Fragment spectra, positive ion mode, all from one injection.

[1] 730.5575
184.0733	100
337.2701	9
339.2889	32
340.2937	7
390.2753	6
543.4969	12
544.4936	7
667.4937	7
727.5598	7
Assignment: Candidate ion formulas, none certain: C44H76NO7+, score 0.10. RT = 609 s

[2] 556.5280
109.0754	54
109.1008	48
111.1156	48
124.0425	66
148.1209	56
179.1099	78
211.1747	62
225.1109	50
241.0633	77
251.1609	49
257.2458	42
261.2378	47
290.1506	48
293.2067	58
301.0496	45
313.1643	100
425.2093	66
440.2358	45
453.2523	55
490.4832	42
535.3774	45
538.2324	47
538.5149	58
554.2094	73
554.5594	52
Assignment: Tentative composition C34H70NO4+. Some main peaks are unassigned, so the spectrum may be mixed. RT = 626 s

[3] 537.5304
99.0441	10 = C5H7O2+
121.1014	10 = C9H13+
125.0613	9
154.0491	10
160.9675	6
197.0749	9
208.1030	8
211.1447	7
236.1565	10
237.1064	6
248.2408	8
251.1233	6
262.2513	6 = C18H32N+
278.1899	7
281.2963	24 = C18H37N2+
282.2780	100 = C18H36NO+
283.2846	10
299.0589	6
300.3154	10
307.1245	9
310.0485	8
310.3057	8
408.2540	7
421.3431	7
474.3405	8
479.2229	5
520.2736	6
535.2980	9
535.4058	7
Assignment: Likely formula C34H68N2O2 ([M+H]+, ion C34H69N2O2+). This scan alone may not settle the call. Estimated probability 0.91. RT = 641 s.
Chance of each structure for C34H68N2O2 [M+H]+: 0.45 N-[2-(hexadecanoylamino)ethyl]hexadecanamide, CCCCCCCCCCCCCCCC(=O)NCCNC(=O)CCCCCCCCCCCCCCC | 0.55 not listed

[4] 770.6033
146.9847	6 = C4H4O4P+
164.0091	5 = C4H7NO4P+
184.0743	100
185.9987	5
307.3055	5
341.3045	5 = C21H41O3+
563.5419	8 = C37H71O3+
629.5583	6 = C38H78O4P+ (C6H7NO3 lost)
630.5432	5 = C40H72NO4+ (C4H13O3P lost)
633.5132	6
708.5012	4
709.5062	9
710.5118	7
731.4931	15
768.5356	7
768.5894	9
Assignment: Tentative composition C44H85NO7P+. Class: Glycerophospholipids. Estimated probability 0.75. RT = 649 s

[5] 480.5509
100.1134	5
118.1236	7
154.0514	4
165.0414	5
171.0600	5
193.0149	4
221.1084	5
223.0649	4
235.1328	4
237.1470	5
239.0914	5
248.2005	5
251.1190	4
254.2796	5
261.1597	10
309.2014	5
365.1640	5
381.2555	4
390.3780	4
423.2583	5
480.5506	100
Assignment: Tentative composition C33H70N+. This scan alone may not settle the call. RT = 707 s

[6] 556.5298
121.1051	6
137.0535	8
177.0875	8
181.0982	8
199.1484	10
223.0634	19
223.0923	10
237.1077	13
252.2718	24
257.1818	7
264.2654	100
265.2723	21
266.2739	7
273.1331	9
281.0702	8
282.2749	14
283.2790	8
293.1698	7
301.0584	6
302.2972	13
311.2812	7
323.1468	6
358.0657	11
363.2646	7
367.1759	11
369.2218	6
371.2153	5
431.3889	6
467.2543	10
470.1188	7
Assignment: Tentative composition C34H70NO4+. Some main peaks are unassigned, so the spectrum may be mixed. RT = 707 s

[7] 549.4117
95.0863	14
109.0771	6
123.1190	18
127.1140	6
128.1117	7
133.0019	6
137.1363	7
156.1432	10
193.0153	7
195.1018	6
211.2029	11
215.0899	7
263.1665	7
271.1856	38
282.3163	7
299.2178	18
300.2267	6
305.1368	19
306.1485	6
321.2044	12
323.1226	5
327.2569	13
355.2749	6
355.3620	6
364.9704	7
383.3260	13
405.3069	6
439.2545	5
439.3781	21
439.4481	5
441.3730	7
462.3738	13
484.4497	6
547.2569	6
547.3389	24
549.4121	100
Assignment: Fragments with one fitting formula: 109.0771 C6H9N2+, 95.0863 C7H11+. RT = 725 s

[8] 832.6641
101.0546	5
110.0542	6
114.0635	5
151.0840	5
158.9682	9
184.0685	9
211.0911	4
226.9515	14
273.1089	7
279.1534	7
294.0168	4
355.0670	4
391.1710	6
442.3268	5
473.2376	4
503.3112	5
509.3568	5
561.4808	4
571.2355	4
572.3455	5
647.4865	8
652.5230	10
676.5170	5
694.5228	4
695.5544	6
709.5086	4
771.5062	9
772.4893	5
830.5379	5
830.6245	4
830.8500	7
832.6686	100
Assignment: Ion formula C48H91NNaO8+; adduct and structure open. This ion alone may not settle the call. RT = 747 s

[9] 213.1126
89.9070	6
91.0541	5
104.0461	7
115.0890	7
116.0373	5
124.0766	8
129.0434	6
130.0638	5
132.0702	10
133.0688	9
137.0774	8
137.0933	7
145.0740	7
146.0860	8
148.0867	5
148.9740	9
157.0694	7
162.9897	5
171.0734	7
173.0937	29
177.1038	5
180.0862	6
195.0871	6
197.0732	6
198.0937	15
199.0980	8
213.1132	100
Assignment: Fragments with one fitting formula: 91.0541 C7H7+. Possible markers: 91.0541 (benzyl or tropylium). RT = 796 s

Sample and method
Organism: Homo sapiens
Acquired on: maXis
Preparation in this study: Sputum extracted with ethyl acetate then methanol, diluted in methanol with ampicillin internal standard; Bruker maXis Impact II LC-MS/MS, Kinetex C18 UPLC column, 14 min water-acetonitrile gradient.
Sample metadata: extract: ethyl acetate and methanol; method: Bruker maXis Impact II, C18 reversed-phase LC-MS/MS; material: sputum; clinical group: cystic fibrosis
Data set: Longitudinal CF Sputum Samples
